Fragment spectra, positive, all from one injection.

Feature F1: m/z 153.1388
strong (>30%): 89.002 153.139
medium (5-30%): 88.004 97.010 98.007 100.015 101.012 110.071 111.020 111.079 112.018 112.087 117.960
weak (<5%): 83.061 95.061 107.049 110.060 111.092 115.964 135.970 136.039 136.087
Ion formula C9H17N2+; adduct and structure open. Another ion of the same compound would help confirm this. Much of the strong signal is not assigned to this ion. Observed at 6.5 min.

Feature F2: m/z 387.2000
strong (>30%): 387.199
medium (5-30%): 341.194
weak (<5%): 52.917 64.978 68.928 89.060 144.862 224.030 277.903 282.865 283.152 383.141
Ion C17H32NaO8+, likely [M+Na]+ of C17H32O8; structure open. Another ion of the same compound would help confirm this. Observed at 6.5 min.
Peak assignments: 89.060: C4H9O2+ | 283.152: C13H24NaO5+ | 341.194: C16H30NaO6+ (CH2O2 lost) | 387.199: C17H32NaO8+ (precursor)

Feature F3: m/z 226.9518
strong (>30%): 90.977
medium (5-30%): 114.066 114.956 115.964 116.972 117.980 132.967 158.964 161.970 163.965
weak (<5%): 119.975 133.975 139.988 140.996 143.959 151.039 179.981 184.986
Likely inorganic or metal-containing ion. Observed at 6.6 min.

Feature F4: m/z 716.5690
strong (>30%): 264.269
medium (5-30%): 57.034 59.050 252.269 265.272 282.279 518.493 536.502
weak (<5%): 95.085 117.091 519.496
Probably HexCer 34:1;O3, C40H77NO9, as [M+H]+. Observed at 6.6 min.
Peak assignments: 57.034: C3H5O+ | 59.050: C3H7O+ | 252.269: C17H34N+ | 264.269: C18H34N+ | 282.279: C18H36NO+ | 518.493: C34H64NO2+ | 536.502: C34H66NO3+

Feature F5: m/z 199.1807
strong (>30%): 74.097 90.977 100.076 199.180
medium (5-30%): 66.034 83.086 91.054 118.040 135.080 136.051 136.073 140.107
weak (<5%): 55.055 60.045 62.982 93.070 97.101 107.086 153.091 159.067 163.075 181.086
Ion C11H23N2O+, likely [M+H]+ of C11H22N2O; structure open. Observed at 6.6 min.
Chance of each structure for C11H22N2O [M+H]+: 3-cyclohexyl-1,1-diethylurea, CCN(CC)C(=O)NC1CCCCC1 (0.37) | not listed (0.63)
Peak assignments: 55.055: C4H7+ | 60.045: C2H6NO+ | 66.034: C4H4N+ | 74.097: C4H12N+ | 83.086: C6H11+ | 91.054: C7H7+ | 100.076: C5H10NO+ (C6H13N lost) | 140.107: C8H14NO+ (C3H9N lost) | 199.180: C11H23N2O+ (precursor)

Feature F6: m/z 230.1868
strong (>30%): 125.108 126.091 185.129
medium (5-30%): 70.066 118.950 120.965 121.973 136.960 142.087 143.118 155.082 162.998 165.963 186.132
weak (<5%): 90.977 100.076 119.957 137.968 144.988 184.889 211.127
Best ion formula, uncertain: C11H24N3O2+. Observed at 6.6 min.
Chance of each structure for C11H20N2O2 [M+NH4]+: N-[3-(2-oxopyrrolidin-1-yl)propyl]butanamide, CCCC(=O)NCCCN1CCCC1=O (0.20) | not listed (0.80)
Peak assignments: 70.066: C4H8N+ | 125.108: C7H13N2+ | 126.091: C7H12NO+ | 142.087: C7H12NO2+ (C4H12N2 lost) | 143.118: C7H15N2O+ (C4H9NO lost) | 185.129: C9H17N2O2+ (C2H7N lost)

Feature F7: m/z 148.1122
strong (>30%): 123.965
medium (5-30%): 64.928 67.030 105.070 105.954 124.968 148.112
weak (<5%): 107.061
Ion formula C10H14N+; adduct and structure open. A better scan would help confirm this. Much of the strong signal is not assigned to this ion. Observed at 6.6 min.

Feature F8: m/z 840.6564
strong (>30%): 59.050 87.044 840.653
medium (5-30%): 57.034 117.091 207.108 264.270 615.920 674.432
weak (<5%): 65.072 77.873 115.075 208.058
Probably HexCer 40:0;O4, C46H91NO10, as [M+Na]+. Another ion of the same compound would help confirm this. Observed at 6.7 min.
Peak assignments: 57.034: C3H5O+ | 59.050: C3H7O+ | 87.044: C4H7O2+ | 115.075: C6H11O2+ | 117.091: C6H13O2+ | 264.270: C18H34N+ | 840.653: C46H91NNaO10+ (precursor)

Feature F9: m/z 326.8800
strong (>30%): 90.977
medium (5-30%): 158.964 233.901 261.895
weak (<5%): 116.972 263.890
Likely inorganic or metal-containing ion. Observed at 6.7 min.

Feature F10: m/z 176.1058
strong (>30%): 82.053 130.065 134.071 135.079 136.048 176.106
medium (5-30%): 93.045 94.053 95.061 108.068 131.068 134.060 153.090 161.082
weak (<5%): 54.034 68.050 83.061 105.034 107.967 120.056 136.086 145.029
By mass alone: 161.082 C8H9N4+, 134.071 C7H8N3+, 130.065 C9H8N+. Possible markers: 130.065 (indole methylene). Observed at 6.7 min.

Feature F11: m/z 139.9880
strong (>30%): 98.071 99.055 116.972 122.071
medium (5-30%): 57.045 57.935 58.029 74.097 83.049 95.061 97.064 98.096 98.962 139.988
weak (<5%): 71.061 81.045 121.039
Likely inorganic or metal-containing ion. A better scan would help confirm this. Observed at 6.7 min.

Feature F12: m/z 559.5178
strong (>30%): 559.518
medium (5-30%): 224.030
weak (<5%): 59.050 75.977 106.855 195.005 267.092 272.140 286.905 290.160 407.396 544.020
Ion formula C34H68N2NaO2+; adduct and structure open. Another ion of the same compound would help confirm this. Observed at 6.8 min.

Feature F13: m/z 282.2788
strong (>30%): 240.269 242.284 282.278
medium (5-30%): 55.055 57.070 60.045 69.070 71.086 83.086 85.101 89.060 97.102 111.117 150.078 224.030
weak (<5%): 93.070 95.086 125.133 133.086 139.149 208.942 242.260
Best ion formula, uncertain: C18H36NO+. Observed at 6.8 min.
Chance of each structure for C18H37NO2 [M+H-H2O]+: N-[(2S,3R)-3-hydroxyhexadecan-2-yl]acetamide, CCCCCCCCCCCCCC(O)C(C)NC(C)=O (0.13) | N-(16-hydroxyhexadecyl)acetamide, CC(=O)NCCCCCCCCCCCCCCCCO (0.05) | N-(1-hydroxyhexadecan-2-yl)acetamide, CCCCCCCCCCCCCCC(CO)NC(C)=O (0.03) | not listed (0.79)
Peak assignments: 55.055: C4H7+ | 57.070: C4H9+ | 60.045: C2H6NO+ | 69.070: C5H9+ | 71.086: C5H11+ | 83.086: C6H11+ | 85.101: C6H13+ | 97.102: C7H13+ | 111.117: C8H15+ | 240.269: C16H34N+ (C2H2O lost) | 282.278: C18H36NO+ (precursor)

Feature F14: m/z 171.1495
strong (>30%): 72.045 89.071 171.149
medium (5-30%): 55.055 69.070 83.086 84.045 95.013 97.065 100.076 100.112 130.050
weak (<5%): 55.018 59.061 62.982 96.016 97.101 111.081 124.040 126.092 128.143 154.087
[M+H]+ of C9H18N2O; a weak lead is 3-Cyclohexyl-1,1-dimethylurea, CN(C)C(=O)NC1CCCCC1 or something close to it. Observed at 6.8 min.
Chance of each structure for C9H18N2O [M+H]+: 3-Cyclohexyl-1,1-dimethylurea, CN(C)C(=O)NC1CCCCC1 (0.46) | not listed (0.54)
Peak assignments: 55.055: C4H7+ | 69.070: C5H9+ | 72.045: C3H6NO+ (C6H13N lost) | 83.086: C6H11+ (C3H8N2O lost) | 84.045: C4H6NO+ (C5H13N lost) | 89.071: C3H9N2O+ (C6H10 lost) | 97.065: C6H9O+ (C3H10N2 lost) | 100.076: C5H10NO+ (C4H9N lost) | 100.112: C6H14N+ (C3H5NO lost) | 126.092: C7H12NO+ (C2H7N lost) | 171.149: C9H19N2O+ (precursor)

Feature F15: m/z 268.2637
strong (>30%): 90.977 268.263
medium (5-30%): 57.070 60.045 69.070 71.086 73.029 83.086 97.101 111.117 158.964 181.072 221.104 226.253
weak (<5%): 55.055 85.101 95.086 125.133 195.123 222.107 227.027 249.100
Best ion formula, uncertain: C17H34NO+. Observed at 6.8 min.

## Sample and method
Species: Homo sapiens
Acquired on: Q Exactive
Clinical group: healthy
Method: C18 positive ESI, Q Exactive
Material: urine
Extract: methanol
Title: Amerindians UrbanizationGradient
